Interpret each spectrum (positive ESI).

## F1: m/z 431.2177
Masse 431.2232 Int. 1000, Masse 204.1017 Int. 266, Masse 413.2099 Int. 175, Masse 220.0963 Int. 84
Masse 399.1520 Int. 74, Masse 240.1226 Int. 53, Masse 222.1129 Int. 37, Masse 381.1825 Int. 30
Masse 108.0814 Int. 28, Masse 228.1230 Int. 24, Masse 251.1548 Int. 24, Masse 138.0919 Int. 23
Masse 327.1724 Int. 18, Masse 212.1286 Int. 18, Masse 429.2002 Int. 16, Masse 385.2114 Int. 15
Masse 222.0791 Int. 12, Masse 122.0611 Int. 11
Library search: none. No confident formula. Low-mass fragments fit 138.0919 C8H12NO+, 108.0814 C7H10N+. Retention time: 3.6 min.

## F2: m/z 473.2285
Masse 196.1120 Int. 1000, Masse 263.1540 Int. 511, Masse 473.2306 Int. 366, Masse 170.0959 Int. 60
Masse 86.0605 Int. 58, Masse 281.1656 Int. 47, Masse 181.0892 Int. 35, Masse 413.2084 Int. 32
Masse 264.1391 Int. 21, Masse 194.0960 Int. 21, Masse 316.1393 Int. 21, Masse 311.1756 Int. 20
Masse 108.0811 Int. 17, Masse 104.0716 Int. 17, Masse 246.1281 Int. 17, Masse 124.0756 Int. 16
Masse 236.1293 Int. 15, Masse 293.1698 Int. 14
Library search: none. Ranked ion formulas (unconfirmed): C25H33N2O7+ 0.53. Under C25H33N2O7+: assigned ions: 281.1656 C18H21N2O+, 263.1540 C18H19N2+, 196.1120 C14H14N+, 170.0959 C12H12N+, 86.0605 C4H8NO+. Retention time: 3.6 min.

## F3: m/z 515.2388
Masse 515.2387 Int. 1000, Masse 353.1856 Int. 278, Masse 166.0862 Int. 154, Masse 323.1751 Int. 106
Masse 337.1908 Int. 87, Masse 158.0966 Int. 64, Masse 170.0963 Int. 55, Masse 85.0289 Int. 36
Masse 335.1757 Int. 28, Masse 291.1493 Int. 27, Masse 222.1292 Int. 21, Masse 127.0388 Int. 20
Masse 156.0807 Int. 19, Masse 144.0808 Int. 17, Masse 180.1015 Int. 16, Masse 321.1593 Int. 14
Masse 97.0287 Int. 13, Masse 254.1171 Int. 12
[M+H]+ of C27H34N2O8; a weak lead is CC=C1CN2C3CC1C(COC1OC(CO)C(O)C(O)C1O)(C(=O)OC)C2Cc1c3[nH]c2ccccc12 or something close to it. Confidence 0.55. Retention time: 3.4 min.
Structure candidates for C27H34N2O8 [M+H]+, most likely first: CC=C1CN2C3CC1C(COC1OC(CO)C(O)C(O)C1O)(C(=O)OC)C2Cc1c3[nH]c2ccccc12, p=0.55 | none of these, p=0.45
Peak assignments: 515.2387 = precursor | 353.1856 = C21H25N2O3+ loss of C6H10O5 | 337.1908 = C21H25N2O2+ loss of C6H10O6 | 335.1757 = C21H23N2O2+ loss of C6H12O6 | 323.1751 = C20H23N2O2+ loss of C7H12O6 | 321.1593 = C20H21N2O2+ loss of C7H14O6 | 291.1493 = C19H19N2O+ | 254.1171 = C16H16NO2+ | 180.1015 = C10H14NO2+ | 170.0963 = C12H12N+ | 166.0862 = C9H12NO2+ | 158.0966 = C11H12N+ | 156.0807 = C11H10N+ | 144.0808 = C10H10N+ | 127.0388 = C6H7O3+ | 97.0287 = C5H5O2+ | 85.0289 = C4H5O2+

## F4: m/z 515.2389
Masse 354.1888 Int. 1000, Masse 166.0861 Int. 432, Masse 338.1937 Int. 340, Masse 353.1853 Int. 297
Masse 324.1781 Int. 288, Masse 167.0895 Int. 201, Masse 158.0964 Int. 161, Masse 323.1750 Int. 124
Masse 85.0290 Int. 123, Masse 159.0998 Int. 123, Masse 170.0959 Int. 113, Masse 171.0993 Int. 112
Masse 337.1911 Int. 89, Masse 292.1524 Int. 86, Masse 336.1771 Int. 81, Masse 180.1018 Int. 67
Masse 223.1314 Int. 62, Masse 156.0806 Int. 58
Ion formula probably C27H35N2O8+. Retention time: 3.5 min.

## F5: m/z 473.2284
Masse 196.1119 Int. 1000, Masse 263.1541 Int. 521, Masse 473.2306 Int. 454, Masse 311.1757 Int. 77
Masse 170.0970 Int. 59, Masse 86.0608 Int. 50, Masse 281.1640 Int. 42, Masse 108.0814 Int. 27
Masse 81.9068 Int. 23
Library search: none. Ranked ion formulas (unconfirmed): C25H33N2O7+ 0.70. Under C25H33N2O7+: main product ions: 311.1757 C19H23N2O2+, 281.1640 C18H21N2O+, 263.1541 C18H19N2+, 196.1119 C14H14N+, 170.0970 C12H12N+, 86.0608 C4H8NO+. Retention time: 3.6 min.

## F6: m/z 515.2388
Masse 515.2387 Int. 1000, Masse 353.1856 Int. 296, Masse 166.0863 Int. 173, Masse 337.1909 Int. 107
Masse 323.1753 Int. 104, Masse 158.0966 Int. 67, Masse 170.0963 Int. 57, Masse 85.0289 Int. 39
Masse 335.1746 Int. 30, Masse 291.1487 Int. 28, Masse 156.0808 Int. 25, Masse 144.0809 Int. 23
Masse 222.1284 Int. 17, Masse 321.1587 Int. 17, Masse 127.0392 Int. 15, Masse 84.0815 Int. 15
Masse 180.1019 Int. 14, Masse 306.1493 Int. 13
[M+H]+ of C27H34N2O8; a weak lead is CC=C1CN2C3CC1C(COC1OC(CO)C(O)C(O)C1O)(C(=O)OC)C2Cc1c3[nH]c2ccccc12 or something close to it. Confidence 0.55. Retention time: 3.4 min.
Structure candidates for C27H34N2O8 [M+H]+, most likely first: CC=C1CN2C3CC1C(COC1OC(CO)C(O)C(O)C1O)(C(=O)OC)C2Cc1c3[nH]c2ccccc12, p=0.55 | none of these, p=0.45
Peak assignments: 515.2387 = precursor | 353.1856 = C21H25N2O3+ loss of C6H10O5 | 337.1909 = C21H25N2O2+ loss of C6H10O6 | 335.1746 = C21H23N2O2+ loss of C6H12O6 | 323.1753 = C20H23N2O2+ loss of C7H12O6 | 321.1587 = C20H21N2O2+ loss of C7H14O6 | 306.1493 = C20H20NO2+ | 291.1487 = C19H19N2O+ | 222.1284 = C16H16N+ | 180.1019 = C10H14NO2+ | 170.0963 = C12H12N+ | 166.0863 = C9H12NO2+ | 158.0966 = C11H12N+ | 156.0808 = C11H10N+ | 144.0809 = C10H10N+ | 127.0392 = C6H7O3+ | 85.0289 = C4H5O2+ | 84.0815 = C5H10N+

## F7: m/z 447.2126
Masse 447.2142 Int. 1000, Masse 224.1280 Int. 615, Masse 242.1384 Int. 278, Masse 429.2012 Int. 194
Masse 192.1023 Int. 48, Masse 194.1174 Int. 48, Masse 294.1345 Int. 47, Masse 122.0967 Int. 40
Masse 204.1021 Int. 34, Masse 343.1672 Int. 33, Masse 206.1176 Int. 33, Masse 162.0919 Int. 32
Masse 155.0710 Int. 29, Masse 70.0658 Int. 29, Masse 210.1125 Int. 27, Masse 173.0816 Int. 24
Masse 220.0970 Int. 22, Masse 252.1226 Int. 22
Likely formula C23H30N2O7 ([M+H]+, ion C23H31N2O7+). Confidence 0.85. Retention time: 3.6 min.
Peak assignments: 447.2142 = precursor | 429.2012 = C23H29N2O6+ loss of H2O | 343.1672 = C19H23N2O4+ loss of C4H8O3 | 294.1345 = C15H20NO5+ loss of C8H11NO2 | 242.1384 = C12H20NO4+ | 224.1280 = C12H18NO3+ | 210.1125 = C11H16NO3+ | 206.1176 = C12H16NO2+ | 204.1021 = C12H14NO2+ | 194.1174 = C11H16NO2+ | 192.1023 = C11H14NO2+ | 162.0919 = C10H12NO+ | 155.0710 = C8H11O3+ | 122.0967 = C8H12N+ | 70.0658 = C4H8N+

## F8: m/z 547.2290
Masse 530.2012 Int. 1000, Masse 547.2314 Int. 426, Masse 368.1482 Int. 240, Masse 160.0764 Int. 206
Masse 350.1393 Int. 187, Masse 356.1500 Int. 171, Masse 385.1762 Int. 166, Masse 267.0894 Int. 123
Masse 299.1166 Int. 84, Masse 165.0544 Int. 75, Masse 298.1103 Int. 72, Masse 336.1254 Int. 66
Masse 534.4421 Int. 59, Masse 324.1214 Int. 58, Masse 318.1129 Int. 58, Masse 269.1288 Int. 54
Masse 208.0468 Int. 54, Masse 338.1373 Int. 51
[M+H]+ of C27H34N2O10; a weak lead is C=CC1C(OC2OC(CO)C(O)C(O)C2O)OC=C(C(=O)OC)C1CC1NCCc2c1[nH]c1ccc(O)cc21 or something close to it. Confidence 0.51. Retention time: 3.4 min.
Structure candidates for C27H34N2O10 [M+H]+, most likely first: C=CC1C(OC2OC(CO)C(O)C(O)C2O)OC=C(C(=O)OC)C1CC1NCCc2c1[nH]c1ccc(O)cc21, p=0.14 | C=CC1C(OC2OC(CO)C(O)C(O)C2O)OC=C(C(=O)OC)C1CC1NCCc2c1[nH]c1c(O)cccc21 (in silico), p=0.03 | none of these, p=0.83
Peak assignments: 547.2314 = precursor | 530.2012 = C27H32NO10+ loss of NH3 | 385.1762 = C21H25N2O5+ loss of C6H10O5 | 368.1482 = C21H22NO5+ loss of C6H13NO5 | 356.1500 = C20H22NO5+ loss of C7H13NO5 | 350.1393 = C21H20NO4+ loss of C6H15NO6 | 338.1373 = C20H20NO4+ | 269.1288 = C16H17N2O2+ | 267.0894 = C16H13NO3+• | 165.0544 = C9H9O3+ | 160.0764 = C10H10NO+

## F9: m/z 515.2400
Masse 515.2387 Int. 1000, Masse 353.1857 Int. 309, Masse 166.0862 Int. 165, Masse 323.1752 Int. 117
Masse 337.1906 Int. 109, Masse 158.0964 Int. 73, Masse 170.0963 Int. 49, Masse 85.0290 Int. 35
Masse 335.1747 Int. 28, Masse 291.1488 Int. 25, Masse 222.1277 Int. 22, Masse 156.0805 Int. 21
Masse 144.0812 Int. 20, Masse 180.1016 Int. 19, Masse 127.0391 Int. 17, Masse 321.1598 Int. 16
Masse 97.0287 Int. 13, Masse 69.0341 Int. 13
[M+H]+ of C27H34N2O8; a weak lead is CC=C1CN2C3CC1C(COC1OC(CO)C(O)C(O)C1O)(C(=O)OC)C2Cc1c3[nH]c2ccccc12 or something close to it. Confidence 0.55. Retention time: 3.5 min.
Structure candidates for C27H34N2O8 [M+H]+, most likely first: CC=C1CN2C3CC1C(COC1OC(CO)C(O)C(O)C1O)(C(=O)OC)C2Cc1c3[nH]c2ccccc12, p=0.55 | none of these, p=0.45
Peak assignments: 515.2387 = precursor | 353.1857 = C21H25N2O3+ loss of C6H10O5 | 337.1906 = C21H25N2O2+ loss of C6H10O6 | 335.1747 = C21H23N2O2+ loss of C6H12O6 | 323.1752 = C20H23N2O2+ loss of C7H12O6 | 321.1598 = C20H21N2O2+ loss of C7H14O6 | 291.1488 = C19H19N2O+ | 222.1277 = C16H16N+ | 180.1016 = C10H14NO2+ | 170.0963 = C12H12N+ | 166.0862 = C9H12NO2+ | 158.0964 = C11H12N+ | 156.0805 = C11H10N+ | 144.0812 = C10H10N+ | 127.0391 = C6H7O3+ | 97.0287 = C5H5O2+ | 85.0290 = C4H5O2+ | 69.0341 = C4H5O+

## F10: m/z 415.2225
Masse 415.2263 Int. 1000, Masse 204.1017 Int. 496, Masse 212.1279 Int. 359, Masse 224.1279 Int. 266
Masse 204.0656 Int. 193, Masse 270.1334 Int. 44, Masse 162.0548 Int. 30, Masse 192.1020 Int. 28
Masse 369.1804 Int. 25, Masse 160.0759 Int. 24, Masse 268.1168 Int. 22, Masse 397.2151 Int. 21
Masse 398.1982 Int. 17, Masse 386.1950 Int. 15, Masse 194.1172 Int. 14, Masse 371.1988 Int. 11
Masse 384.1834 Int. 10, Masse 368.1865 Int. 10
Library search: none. Ranked ion formulas (unconfirmed): C23H31N2O5+ 0.89. Top candidate: [M+H]+ of C23H30N2O5. Under C23H31N2O5+: fragment formulas: 369.1804 C21H25N2O4+, 270.1334 C13H20NO5+, 268.1168 C13H18NO5+, 224.1279 C12H18NO3+, 212.1279 C11H18NO3+, 204.1017 C12H14NO2+, 204.0656 C11H10NO3+, 192.1020 C11H14NO2+, 162.0548 C9H8NO2+, 160.0759 C10H10NO+. Retention time: 3.5 min.

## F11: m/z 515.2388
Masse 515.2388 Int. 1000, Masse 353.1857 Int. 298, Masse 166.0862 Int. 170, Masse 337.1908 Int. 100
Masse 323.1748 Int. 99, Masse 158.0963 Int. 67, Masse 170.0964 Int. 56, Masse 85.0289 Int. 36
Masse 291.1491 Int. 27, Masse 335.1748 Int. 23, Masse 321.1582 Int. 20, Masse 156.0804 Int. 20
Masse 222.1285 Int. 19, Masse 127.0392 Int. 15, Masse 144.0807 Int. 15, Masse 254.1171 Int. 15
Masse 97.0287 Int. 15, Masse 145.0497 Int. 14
[M+H]+ of C27H34N2O8; a weak lead is CC=C1CN2C3CC1C(COC1OC(CO)C(O)C(O)C1O)(C(=O)OC)C2Cc1c3[nH]c2ccccc12 or something close to it. Confidence 0.55. Retention time: 3.4 min.
Structure candidates for C27H34N2O8 [M+H]+, most likely first: CC=C1CN2C3CC1C(COC1OC(CO)C(O)C(O)C1O)(C(=O)OC)C2Cc1c3[nH]c2ccccc12, p=0.55 | none of these, p=0.45
Peak assignments: 515.2388 = precursor | 353.1857 = C21H25N2O3+ loss of C6H10O5 | 337.1908 = C21H25N2O2+ loss of C6H10O6 | 335.1748 = C21H23N2O2+ loss of C6H12O6 | 323.1748 = C20H23N2O2+ loss of C7H12O6 | 291.1491 = C19H19N2O+ | 254.1171 = C16H16NO2+ | 222.1285 = C16H16N+ | 170.0964 = C12H12N+ | 166.0862 = C9H12NO2+ | 158.0963 = C11H12N+ | 156.0804 = C11H10N+ | 145.0497 = C6H9O4+ | 144.0807 = C10H10N+ | 127.0392 = C6H7O3+ | 97.0287 = C5H5O2+ | 85.0289 = C4H5O2+

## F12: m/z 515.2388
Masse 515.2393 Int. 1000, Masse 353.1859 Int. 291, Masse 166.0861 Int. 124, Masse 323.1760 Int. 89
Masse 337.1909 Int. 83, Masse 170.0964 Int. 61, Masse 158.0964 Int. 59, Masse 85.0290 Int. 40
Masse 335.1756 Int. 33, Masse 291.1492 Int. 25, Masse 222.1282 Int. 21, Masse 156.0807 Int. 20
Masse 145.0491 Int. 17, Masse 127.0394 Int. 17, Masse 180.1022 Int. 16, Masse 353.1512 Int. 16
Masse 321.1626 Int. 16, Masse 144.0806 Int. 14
[M+H]+ of C27H34N2O8; a weak lead is CC=C1CN2C3CC1C(COC1OC(CO)C(O)C(O)C1O)(C(=O)OC)C2Cc1c3[nH]c2ccccc12 or something close to it. Confidence 0.54. Retention time: 3.6 min.
Structure candidates for C27H34N2O8 [M+H]+, most likely first: CC=C1CN2C3CC1C(COC1OC(CO)C(O)C(O)C1O)(C(=O)OC)C2Cc1c3[nH]c2ccccc12, p=0.54 | none of these, p=0.46
Peak assignments: 515.2393 = precursor | 353.1859 = C21H25N2O3+ loss of C6H10O5 | 353.1512 = C20H21N2O4+ loss of C7H14O4 | 337.1909 = C21H25N2O2+ loss of C6H10O6 | 335.1756 = C21H23N2O2+ loss of C6H12O6 | 323.1760 = C20H23N2O2+ loss of C7H12O6 | 321.1626 = C25H21+ loss of C2H14N2O8 | 291.1492 = C19H19N2O+ | 222.1282 = C16H16N+ | 180.1022 = C10H14NO2+ | 170.0964 = C12H12N+ | 166.0861 = C9H12NO2+ | 158.0964 = C11H12N+ | 156.0807 = C11H10N+ | 145.0491 = C6H9O4+ | 144.0806 = C10H10N+ | 127.0394 = C6H7O3+ | 85.0290 = C4H5O2+

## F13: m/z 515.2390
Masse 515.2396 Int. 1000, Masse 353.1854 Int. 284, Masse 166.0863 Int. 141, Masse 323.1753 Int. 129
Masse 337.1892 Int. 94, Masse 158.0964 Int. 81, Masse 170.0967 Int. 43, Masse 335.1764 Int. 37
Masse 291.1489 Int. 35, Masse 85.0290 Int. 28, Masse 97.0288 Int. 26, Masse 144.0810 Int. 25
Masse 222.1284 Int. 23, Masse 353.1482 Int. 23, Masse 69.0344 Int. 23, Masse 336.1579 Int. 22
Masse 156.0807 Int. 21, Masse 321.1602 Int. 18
[M+H]+ of C27H34N2O8; a weak lead is CC=C1CN2C3CC1C(COC1OC(CO)C(O)C(O)C1O)(C(=O)OC)C2Cc1c3[nH]c2ccccc12 or something close to it. Confidence 0.55. Retention time: 3.6 min.
Structure candidates for C27H34N2O8 [M+H]+, most likely first: CC=C1CN2C3CC1C(COC1OC(CO)C(O)C(O)C1O)(C(=O)OC)C2Cc1c3[nH]c2ccccc12, p=0.55 | none of these, p=0.45
Peak assignments: 515.2396 = precursor | 353.1854 = C21H25N2O3+ loss of C6H10O5 | 353.1482 = C20H21N2O4+ loss of C7H14O4 | 337.1892 = C18H27NO5+• | 335.1764 = C21H23N2O2+ loss of C6H12O6 | 323.1753 = C20H23N2O2+ loss of C7H12O6 | 321.1602 = C20H21N2O2+ loss of C7H14O6 | 291.1489 = C19H19N2O+ | 222.1284 = C16H16N+ | 170.0967 = C12H12N+ | 166.0863 = C9H12NO2+ | 158.0964 = C11H12N+ | 156.0807 = C11H10N+ | 144.0810 = C10H10N+ | 97.0288 = C5H5O2+ | 85.0290 = C4H5O2+ | 69.0344 = C4H5O+

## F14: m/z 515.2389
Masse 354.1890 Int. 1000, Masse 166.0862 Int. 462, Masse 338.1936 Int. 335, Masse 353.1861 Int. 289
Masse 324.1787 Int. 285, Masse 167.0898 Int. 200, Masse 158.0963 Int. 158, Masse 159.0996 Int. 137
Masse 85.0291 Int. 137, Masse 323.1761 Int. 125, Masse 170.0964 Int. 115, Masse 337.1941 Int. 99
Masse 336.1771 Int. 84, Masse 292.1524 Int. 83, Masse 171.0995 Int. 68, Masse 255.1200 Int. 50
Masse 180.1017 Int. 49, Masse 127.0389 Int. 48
Ion formula probably C27H35N2O8+. Retention time: 3.5 min.

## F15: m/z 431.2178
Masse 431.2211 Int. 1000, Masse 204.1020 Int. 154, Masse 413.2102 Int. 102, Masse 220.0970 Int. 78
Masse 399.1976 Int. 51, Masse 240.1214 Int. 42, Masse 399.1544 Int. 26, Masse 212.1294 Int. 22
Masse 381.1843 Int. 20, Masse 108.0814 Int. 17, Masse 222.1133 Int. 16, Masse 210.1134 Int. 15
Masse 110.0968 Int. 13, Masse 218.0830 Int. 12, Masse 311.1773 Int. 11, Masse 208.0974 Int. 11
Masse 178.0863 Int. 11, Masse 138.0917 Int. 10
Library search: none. No confident formula. Low-mass fragments fit 138.0917 C8H12NO+, 110.0968 C7H12N+, 108.0814 C7H10N+. Retention time: 3.6 min.

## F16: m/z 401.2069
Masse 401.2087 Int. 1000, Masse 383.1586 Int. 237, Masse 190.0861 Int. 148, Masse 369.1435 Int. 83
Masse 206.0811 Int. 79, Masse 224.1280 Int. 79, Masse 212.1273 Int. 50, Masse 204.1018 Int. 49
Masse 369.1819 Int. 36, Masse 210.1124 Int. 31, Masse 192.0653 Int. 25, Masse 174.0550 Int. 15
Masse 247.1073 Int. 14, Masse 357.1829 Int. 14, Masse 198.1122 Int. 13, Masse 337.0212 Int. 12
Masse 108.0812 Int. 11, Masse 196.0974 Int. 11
Likely formula C22H28N2O5 ([M+H]+, ion C22H29N2O5+). Confidence 0.96. Retention time: 3.4 min.
Peak assignments: 401.2087 = precursor | 369.1819 = C21H25N2O4+ loss of CH4O | 357.1829 = C20H25N2O4+ loss of C2H4O | 247.1073 = C13H15N2O3+ loss of C9H14O2 | 224.1280 = C12H18NO3+ loss of C10H11NO2 | 212.1273 = C11H18NO3+ loss of C11H11NO2 | 210.1124 = C11H16NO3+ loss of C11H13NO2 | 206.0811 = C11H12NO3+ loss of C11H17NO2 | 204.1018 = C12H14NO2+ loss of C10H15NO3 | 198.1122 = C10H16NO3+ | 196.0974 = C10H14NO3+ | 192.0653 = C10H10NO3+ | 190.0861 = C11H12NO2+ | 174.0550 = C10H8NO2+ | 108.0812 = C7H10N+

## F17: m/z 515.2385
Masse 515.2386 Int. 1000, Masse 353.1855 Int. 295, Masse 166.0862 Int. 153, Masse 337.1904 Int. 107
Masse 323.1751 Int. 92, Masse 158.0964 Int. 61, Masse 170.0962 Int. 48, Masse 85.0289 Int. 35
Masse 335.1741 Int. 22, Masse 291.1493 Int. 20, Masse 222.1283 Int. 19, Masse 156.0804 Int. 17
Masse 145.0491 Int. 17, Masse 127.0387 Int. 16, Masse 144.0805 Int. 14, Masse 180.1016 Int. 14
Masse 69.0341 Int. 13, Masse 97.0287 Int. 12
[M+H]+ of C27H34N2O8; a weak lead is CC=C1CN2C3CC1C(COC1OC(CO)C(O)C(O)C1O)(C(=O)OC)C2Cc1c3[nH]c2ccccc12 or something close to it. Confidence 0.55. Retention time: 3.5 min.
Structure candidates for C27H34N2O8 [M+H]+, most likely first: CC=C1CN2C3CC1C(COC1OC(CO)C(O)C(O)C1O)(C(=O)OC)C2Cc1c3[nH]c2ccccc12, p=0.55 | none of these, p=0.45
Peak assignments: 515.2386 = precursor | 353.1855 = C21H25N2O3+ loss of C6H10O5 | 337.1904 = C21H25N2O2+ loss of C6H10O6 | 335.1741 = C21H23N2O2+ loss of C6H12O6 | 323.1751 = C20H23N2O2+ loss of C7H12O6 | 291.1493 = C19H19N2O+ | 222.1283 = C16H16N+ | 180.1016 = C10H14NO2+ | 170.0962 = C12H12N+ | 166.0862 = C9H12NO2+ | 158.0964 = C11H12N+ | 156.0804 = C11H10N+ | 145.0491 = C6H9O4+ | 144.0805 = C10H10N+ | 127.0387 = C6H7O3+ | 97.0287 = C5H5O2+ | 85.0289 = C4H5O2+ | 69.0341 = C4H5O+

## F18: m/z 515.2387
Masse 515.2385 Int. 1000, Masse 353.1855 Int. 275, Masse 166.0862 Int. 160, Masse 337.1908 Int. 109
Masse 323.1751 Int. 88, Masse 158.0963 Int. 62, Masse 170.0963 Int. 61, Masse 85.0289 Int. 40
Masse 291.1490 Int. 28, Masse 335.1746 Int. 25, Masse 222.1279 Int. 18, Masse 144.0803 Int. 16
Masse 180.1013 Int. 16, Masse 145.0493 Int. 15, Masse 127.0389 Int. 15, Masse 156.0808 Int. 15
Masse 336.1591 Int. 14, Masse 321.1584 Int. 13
[M+H]+ of C27H34N2O8; a weak lead is CC=C1CN2C3CC1C(COC1OC(CO)C(O)C(O)C1O)(C(=O)OC)C2Cc1c3[nH]c2ccccc12 or something close to it. Confidence 0.55. Retention time: 3.5 min.
Structure candidates for C27H34N2O8 [M+H]+, most likely first: CC=C1CN2C3CC1C(COC1OC(CO)C(O)C(O)C1O)(C(=O)OC)C2Cc1c3[nH]c2ccccc12, p=0.55 | none of these, p=0.45
Peak assignments: 515.2385 = precursor | 353.1855 = C21H25N2O3+ loss of C6H10O5 | 337.1908 = C21H25N2O2+ loss of C6H10O6 | 336.1591 = C21H22NO3+ loss of C6H13NO5 | 335.1746 = C21H23N2O2+ loss of C6H12O6 | 323.1751 = C20H23N2O2+ loss of C7H12O6 | 291.1490 = C19H19N2O+ | 222.1279 = C16H16N+ | 180.1013 = C10H14NO2+ | 170.0963 = C12H12N+ | 166.0862 = C9H12NO2+ | 158.0963 = C11H12N+ | 156.0808 = C11H10N+ | 145.0493 = C6H9O4+ | 144.0803 = C10H10N+ | 127.0389 = C6H7O3+ | 85.0289 = C4H5O2+

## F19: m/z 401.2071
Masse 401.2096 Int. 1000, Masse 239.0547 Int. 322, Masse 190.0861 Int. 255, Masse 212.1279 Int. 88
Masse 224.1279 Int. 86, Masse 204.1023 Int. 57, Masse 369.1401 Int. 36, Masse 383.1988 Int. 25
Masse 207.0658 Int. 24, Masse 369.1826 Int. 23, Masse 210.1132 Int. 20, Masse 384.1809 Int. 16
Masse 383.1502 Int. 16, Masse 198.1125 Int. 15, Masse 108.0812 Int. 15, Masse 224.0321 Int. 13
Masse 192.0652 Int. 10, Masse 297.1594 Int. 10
Likely formula C22H28N2O5 ([M+H]+, ion C22H29N2O5+). Likely class: Corynanthean-type alkaloids. Confidence 0.97. Retention time: 3.5 min.
Peak assignments: 401.2096 = precursor | 384.1809 = C22H26NO5+ loss of NH3 | 383.1988 = C22H27N2O4+ loss of H2O | 369.1826 = C21H25N2O4+ loss of CH4O | 224.1279 = C12H18NO3+ loss of C10H11NO2 | 212.1279 = C11H18NO3+ loss of C11H11NO2 | 210.1132 = C11H16NO3+ loss of C11H13NO2 | 207.0658 = C11H11O4+ loss of C11H18N2O | 204.1023 = C12H14NO2+ loss of C10H15NO3 | 198.1125 = C10H16NO3+ | 190.0861 = C11H12NO2+ | 108.0812 = C7H10N+

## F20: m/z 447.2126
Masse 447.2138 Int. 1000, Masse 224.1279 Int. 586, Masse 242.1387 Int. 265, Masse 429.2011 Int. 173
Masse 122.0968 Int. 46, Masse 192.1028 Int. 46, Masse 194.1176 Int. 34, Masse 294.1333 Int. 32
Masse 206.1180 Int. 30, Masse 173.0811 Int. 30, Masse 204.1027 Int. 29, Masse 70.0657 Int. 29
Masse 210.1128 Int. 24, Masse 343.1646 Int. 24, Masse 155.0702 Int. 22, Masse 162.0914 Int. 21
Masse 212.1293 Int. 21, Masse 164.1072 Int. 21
Likely formula C23H30N2O7 ([M+H]+, ion C23H31N2O7+). Confidence 0.85. Retention time: 3.6 min.
Peak assignments: 447.2138 = precursor | 429.2011 = C23H29N2O6+ loss of H2O | 343.1646 = C19H23N2O4+ loss of C4H8O3 | 294.1333 = C15H20NO5+ loss of C8H11NO2 | 242.1387 = C12H20NO4+ | 224.1279 = C12H18NO3+ | 210.1128 = C11H16NO3+ | 206.1180 = C12H16NO2+ | 204.1027 = C12H14NO2+ | 194.1176 = C11H16NO2+ | 192.1028 = C11H14NO2+ | 173.0811 = C8H13O4+ | 122.0968 = C8H12N+ | 70.0657 = C4H8N+

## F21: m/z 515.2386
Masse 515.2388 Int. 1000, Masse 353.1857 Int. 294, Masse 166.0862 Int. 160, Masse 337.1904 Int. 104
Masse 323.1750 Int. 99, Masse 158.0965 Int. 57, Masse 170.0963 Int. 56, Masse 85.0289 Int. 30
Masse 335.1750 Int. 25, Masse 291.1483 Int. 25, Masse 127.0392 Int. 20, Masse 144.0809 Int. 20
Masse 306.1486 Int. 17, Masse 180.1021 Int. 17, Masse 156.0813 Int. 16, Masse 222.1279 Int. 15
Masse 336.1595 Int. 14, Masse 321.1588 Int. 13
[M+H]+ of C27H34N2O8; a weak lead is CC=C1CN2C3CC1C(COC1OC(CO)C(O)C(O)C1O)(C(=O)OC)C2Cc1c3[nH]c2ccccc12 or something close to it. Confidence 0.55. Retention time: 3.5 min.
Structure candidates for C27H34N2O8 [M+H]+, most likely first: CC=C1CN2C3CC1C(COC1OC(CO)C(O)C(O)C1O)(C(=O)OC)C2Cc1c3[nH]c2ccccc12, p=0.55 | none of these, p=0.45
Peak assignments: 515.2388 = precursor | 353.1857 = C21H25N2O3+ loss of C6H10O5 | 337.1904 = C21H25N2O2+ loss of C6H10O6 | 336.1595 = C21H22NO3+ loss of C6H13NO5 | 335.1750 = C21H23N2O2+ loss of C6H12O6 | 323.1750 = C20H23N2O2+ loss of C7H12O6 | 321.1588 = C20H21N2O2+ loss of C7H14O6 | 306.1486 = C20H20NO2+ | 291.1483 = C19H19N2O+ | 222.1279 = C16H16N+ | 180.1021 = C10H14NO2+ | 170.0963 = C12H12N+ | 166.0862 = C9H12NO2+ | 158.0965 = C11H12N+ | 156.0813 = C11H10N+ | 144.0809 = C10H10N+ | 127.0392 = C6H7O3+ | 85.0289 = C4H5O2+

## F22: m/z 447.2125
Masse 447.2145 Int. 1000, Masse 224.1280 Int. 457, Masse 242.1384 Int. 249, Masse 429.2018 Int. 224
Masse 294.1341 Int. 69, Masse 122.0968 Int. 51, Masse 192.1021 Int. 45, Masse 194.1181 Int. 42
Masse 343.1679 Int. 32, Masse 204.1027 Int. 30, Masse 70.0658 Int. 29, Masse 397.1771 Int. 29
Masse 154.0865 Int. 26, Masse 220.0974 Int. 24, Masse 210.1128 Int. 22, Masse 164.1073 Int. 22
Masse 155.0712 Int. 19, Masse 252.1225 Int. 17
Likely formula C23H30N2O7 ([M+H]+, ion C23H31N2O7+). Confidence 0.85. Retention time: 3.6 min.
Peak assignments: 447.2145 = precursor | 429.2018 = C23H29N2O6+ loss of H2O | 397.1771 = C22H25N2O5+ loss of CH6O2 | 294.1341 = C15H20NO5+ loss of C8H11NO2 | 242.1384 = C12H20NO4+ | 224.1280 = C12H18NO3+ | 220.0974 = C12H14NO3+ | 210.1128 = C11H16NO3+ | 204.1027 = C12H14NO2+ | 194.1181 = C11H16NO2+ | 192.1021 = C11H14NO2+ | 164.1073 = C10H14NO+ | 155.0712 = C8H11O3+ | 154.0865 = C8H12NO2+ | 122.0968 = C8H12N+ | 70.0658 = C4H8N+

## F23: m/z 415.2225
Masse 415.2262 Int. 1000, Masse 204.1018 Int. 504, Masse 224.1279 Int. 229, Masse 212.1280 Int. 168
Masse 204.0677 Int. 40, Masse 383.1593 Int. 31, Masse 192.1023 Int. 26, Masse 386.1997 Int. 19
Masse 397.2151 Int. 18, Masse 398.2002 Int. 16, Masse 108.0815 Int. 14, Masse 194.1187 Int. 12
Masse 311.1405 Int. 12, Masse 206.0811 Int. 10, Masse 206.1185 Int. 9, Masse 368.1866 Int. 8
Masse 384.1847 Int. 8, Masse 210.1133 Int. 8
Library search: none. Ranked ion formulas (unconfirmed): C23H31N2O5+ 0.83. Top candidate: [M+H]+ of C23H30N2O5. Under C23H31N2O5+: fragment formulas: 224.1279 C12H18NO3+, 212.1280 C11H18NO3+, 204.1018 C12H14NO2+, 192.1023 C11H14NO2+. Retention time: 3.5 min.

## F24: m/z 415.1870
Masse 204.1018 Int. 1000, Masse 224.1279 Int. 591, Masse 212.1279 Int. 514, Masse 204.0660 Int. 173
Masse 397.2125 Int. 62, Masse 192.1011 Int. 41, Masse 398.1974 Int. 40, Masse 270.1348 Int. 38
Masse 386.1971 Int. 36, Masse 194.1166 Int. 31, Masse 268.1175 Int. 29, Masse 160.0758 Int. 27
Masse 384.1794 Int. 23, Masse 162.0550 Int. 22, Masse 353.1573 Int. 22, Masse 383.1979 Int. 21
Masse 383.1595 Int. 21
Likely formula C22H26N2O6 ([M+H]+, ion C22H27N2O6+). Confidence 0.90. Retention time: 3.6 min.
Peak assignments: 224.1279 = C12H18NO3+ loss of C10H9NO3 | 212.1279 = C11H18NO3+ | 204.1018 = C12H14NO2+ | 204.0660 = C11H10NO3+ | 192.1011 = C11H14NO2+

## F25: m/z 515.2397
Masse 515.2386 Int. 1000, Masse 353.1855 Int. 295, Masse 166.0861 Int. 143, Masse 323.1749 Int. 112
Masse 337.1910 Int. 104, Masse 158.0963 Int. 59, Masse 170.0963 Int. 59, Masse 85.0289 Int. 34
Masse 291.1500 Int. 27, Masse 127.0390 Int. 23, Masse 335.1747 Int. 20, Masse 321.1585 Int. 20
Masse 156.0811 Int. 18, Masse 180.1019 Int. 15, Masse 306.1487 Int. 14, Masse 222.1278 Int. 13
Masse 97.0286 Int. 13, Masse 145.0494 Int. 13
[M+H]+ of C27H34N2O8; a weak lead is CC=C1CN2C3CC1C(COC1OC(CO)C(O)C(O)C1O)(C(=O)OC)C2Cc1c3[nH]c2ccccc12 or something close to it. Confidence 0.55. Retention time: 3.5 min.
Structure candidates for C27H34N2O8 [M+H]+, most likely first: CC=C1CN2C3CC1C(COC1OC(CO)C(O)C(O)C1O)(C(=O)OC)C2Cc1c3[nH]c2ccccc12, p=0.55 | none of these, p=0.45
Peak assignments: 515.2386 = precursor | 353.1855 = C21H25N2O3+ loss of C6H10O5 | 337.1910 = C21H25N2O2+ loss of C6H10O6 | 335.1747 = C21H23N2O2+ loss of C6H12O6 | 323.1749 = C20H23N2O2+ loss of C7H12O6 | 321.1585 = C20H21N2O2+ loss of C7H14O6 | 306.1487 = C20H20NO2+ | 291.1500 = C19H19N2O+ | 222.1278 = C16H16N+ | 180.1019 = C10H14NO2+ | 170.0963 = C12H12N+ | 166.0861 = C9H12NO2+ | 158.0963 = C11H12N+ | 156.0811 = C11H10N+ | 145.0494 = C6H9O4+ | 127.0390 = C6H7O3+ | 97.0286 = C5H5O2+ | 85.0289 = C4H5O2+

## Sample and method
Organism or sample type: Ochrosia elliptica
MS platform: Orbitrap Fusion
Study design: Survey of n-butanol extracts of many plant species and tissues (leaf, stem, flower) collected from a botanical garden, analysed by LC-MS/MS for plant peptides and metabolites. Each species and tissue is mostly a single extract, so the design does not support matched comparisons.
Setting: botanical garden, adult live plants
Material: leaf
Dataset: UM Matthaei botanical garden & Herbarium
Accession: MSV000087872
